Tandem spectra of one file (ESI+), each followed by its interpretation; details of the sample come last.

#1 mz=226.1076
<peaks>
226.107 ... 999 C11H16NO4+ precursor
180.102 ... 967 C10H14NO2+ (loss of CH2O2)
162.007 ... 325
124.039 ... 273 C6H6NO2+
84.960 ... 217
143.997 ... 133
112.040 ... 73 C5H6NO2+
96.044 ... 62 C5H6NO+
161.970 ... 60
151.076 ... 51 C9H11O2+ (loss of C2H5NO2)
</peaks>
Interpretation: Ion C11H16NO4+, likely [M+H]+ of C11H15NO4; structure open. Retention 7.6 min.
Ranked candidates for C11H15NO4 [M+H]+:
- 15% CC(C)CC(C(=O)O)N(C=O)c1ccco1 (in silico)
- 85% none of these

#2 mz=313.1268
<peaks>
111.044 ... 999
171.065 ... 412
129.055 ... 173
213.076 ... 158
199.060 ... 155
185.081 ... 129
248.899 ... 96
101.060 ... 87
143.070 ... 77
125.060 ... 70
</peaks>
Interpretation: Fragments with one fitting formula: 129.055 C6H9O3+, 125.060 C7H9O2+, 111.044 C6H7O2+. Candidate ion formulas, none certain: C15H21O7+ (score 0.15, explains 86%). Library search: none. Retention 7.6 min.

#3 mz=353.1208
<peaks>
353.120 ... 999 C15H22NaO8+ precursor
129.054 ... 126 C6H9O3+
223.095 ... 33 C10H16NaO4+
201.112 ... 24 C10H17O4+
142.887 ... 21
207.063 ... 21 C9H12NaO4+
253.068 ... 19 C10H14NaO6+
296.094 ... 18
</peaks>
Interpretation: Best ion formula, uncertain: C15H22NaO8+. Retention 7.6 min.

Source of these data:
Organism: Serratia plymuthica
Acquired on: Q-Exactive
Preparation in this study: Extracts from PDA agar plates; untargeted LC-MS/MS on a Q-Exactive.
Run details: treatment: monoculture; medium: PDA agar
Study: Fusarium - Serratia Interaction
Repository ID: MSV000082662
